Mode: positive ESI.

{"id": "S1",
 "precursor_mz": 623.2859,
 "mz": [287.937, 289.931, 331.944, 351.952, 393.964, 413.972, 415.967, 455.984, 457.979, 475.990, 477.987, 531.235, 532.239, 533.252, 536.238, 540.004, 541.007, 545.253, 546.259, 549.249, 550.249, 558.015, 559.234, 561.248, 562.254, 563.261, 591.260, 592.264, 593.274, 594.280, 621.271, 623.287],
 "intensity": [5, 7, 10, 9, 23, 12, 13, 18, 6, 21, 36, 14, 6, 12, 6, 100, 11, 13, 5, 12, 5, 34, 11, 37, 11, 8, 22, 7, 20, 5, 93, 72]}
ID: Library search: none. No formula scored well. Mass differences fit CH2O to 593.274, CH4O to 591.260. RT 6.2 min.

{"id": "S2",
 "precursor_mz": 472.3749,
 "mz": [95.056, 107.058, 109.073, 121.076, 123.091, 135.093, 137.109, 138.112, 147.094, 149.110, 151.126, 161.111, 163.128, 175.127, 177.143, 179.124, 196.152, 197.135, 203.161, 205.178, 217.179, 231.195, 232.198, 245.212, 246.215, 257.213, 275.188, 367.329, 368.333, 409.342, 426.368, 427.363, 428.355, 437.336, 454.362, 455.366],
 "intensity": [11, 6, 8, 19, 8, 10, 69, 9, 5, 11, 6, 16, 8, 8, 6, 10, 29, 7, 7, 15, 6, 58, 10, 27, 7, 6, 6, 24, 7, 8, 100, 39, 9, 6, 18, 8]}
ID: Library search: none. No formula scored well. Mass differences fit CH2O2 to 426.368. Fragments with one fitting formula: 121.076 C7H9N2+. RT 6.2 min.

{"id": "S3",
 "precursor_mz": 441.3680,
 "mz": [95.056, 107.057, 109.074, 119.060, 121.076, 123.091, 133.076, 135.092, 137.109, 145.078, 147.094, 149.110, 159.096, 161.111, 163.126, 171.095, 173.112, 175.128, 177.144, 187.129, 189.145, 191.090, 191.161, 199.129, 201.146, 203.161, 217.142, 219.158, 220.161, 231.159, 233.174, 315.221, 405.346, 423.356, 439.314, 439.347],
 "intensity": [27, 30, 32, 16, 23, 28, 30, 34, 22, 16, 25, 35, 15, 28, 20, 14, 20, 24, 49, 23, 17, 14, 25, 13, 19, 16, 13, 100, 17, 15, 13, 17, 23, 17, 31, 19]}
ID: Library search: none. No formula scored well. Mass differences fit H2O to 423.356, 2 H2O to 405.346. Fragments with one fitting formula: 133.076 C8H9N2+, 121.076 C7H9N2+. RT 6.3 min.

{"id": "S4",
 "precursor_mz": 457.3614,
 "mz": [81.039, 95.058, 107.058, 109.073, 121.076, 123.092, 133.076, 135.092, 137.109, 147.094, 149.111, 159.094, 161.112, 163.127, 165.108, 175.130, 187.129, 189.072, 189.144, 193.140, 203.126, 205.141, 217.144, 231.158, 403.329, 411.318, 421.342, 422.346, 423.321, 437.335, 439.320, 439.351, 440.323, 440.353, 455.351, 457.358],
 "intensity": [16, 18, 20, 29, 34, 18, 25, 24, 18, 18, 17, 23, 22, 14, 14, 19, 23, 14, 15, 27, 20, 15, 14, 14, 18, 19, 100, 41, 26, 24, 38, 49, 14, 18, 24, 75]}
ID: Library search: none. No formula scored well. Mass differences fit H2O to 439.351, C2H6O to 411.318, 3 H2O to 403.329. Fragments with one fitting formula: 135.092 C8H11N2+, 133.076 C8H9N2+, 123.092 C7H11N2+, 121.076 C7H9N2+. RT 6.1 min.

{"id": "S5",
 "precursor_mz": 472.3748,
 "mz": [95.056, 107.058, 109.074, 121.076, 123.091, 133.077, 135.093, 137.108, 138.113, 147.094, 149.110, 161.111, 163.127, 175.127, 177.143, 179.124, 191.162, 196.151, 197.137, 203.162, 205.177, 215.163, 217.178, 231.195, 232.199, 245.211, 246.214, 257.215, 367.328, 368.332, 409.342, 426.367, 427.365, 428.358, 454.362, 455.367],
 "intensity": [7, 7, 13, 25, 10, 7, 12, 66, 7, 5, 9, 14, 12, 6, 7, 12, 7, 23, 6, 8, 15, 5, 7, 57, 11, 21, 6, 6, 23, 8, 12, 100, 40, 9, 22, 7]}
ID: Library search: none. No formula scored well. Mass differences fit H2O to 454.362, CH2O2 to 426.367. Fragments with one fitting formula: 121.076 C7H9N2+. RT 6.3 min.

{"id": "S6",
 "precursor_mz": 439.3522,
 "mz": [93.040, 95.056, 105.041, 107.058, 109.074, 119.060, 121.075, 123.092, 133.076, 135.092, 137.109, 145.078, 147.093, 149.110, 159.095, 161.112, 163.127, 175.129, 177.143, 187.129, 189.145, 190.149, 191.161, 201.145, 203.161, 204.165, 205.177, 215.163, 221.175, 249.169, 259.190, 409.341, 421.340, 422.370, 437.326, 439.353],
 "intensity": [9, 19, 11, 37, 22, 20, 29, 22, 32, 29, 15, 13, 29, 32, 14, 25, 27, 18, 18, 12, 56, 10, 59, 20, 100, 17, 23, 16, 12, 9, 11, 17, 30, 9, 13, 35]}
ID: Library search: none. No formula scored well. Mass differences fit H2O to 421.340, CH2O to 409.341. Fragments with one fitting formula: 135.092 C8H11N2+, 133.076 C8H9N2+, 123.092 C7H11N2+. RT 6.0 min.

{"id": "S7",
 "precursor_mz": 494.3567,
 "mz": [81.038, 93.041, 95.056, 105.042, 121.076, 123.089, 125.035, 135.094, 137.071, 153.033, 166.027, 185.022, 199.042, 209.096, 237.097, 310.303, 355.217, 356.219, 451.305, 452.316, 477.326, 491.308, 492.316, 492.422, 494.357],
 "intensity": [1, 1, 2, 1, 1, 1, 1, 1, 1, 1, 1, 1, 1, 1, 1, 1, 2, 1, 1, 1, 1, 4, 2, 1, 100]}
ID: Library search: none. No formula scored well. Fragments with one fitting formula: 137.071 C7H9N2O+, 121.076 C7H9N2+. RT 6.3 min.

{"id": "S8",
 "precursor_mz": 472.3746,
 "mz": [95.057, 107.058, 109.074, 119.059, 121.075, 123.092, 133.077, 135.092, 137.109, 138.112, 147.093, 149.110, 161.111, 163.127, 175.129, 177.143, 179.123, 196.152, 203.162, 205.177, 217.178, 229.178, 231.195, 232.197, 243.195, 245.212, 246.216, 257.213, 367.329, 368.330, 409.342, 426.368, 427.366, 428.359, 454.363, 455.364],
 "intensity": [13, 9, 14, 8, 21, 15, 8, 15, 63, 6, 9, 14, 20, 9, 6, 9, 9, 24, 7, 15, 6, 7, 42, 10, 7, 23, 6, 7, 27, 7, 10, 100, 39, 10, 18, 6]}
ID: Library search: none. No formula scored well. Mass differences fit H2O to 454.363, CH2O2 to 426.368. Fragments with one fitting formula: 135.092 C8H11N2+, 123.092 C7H11N2+. RT 6.3 min.

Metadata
Source: Trachymyrmex septentrionalis and its fungal garden
Instrument: impact HD
Extract: dichloromethane:methanol 2:1
Latitude and longitude as deposited: 39.87 N, 74.53 W
Material: fungus garden
Dataset: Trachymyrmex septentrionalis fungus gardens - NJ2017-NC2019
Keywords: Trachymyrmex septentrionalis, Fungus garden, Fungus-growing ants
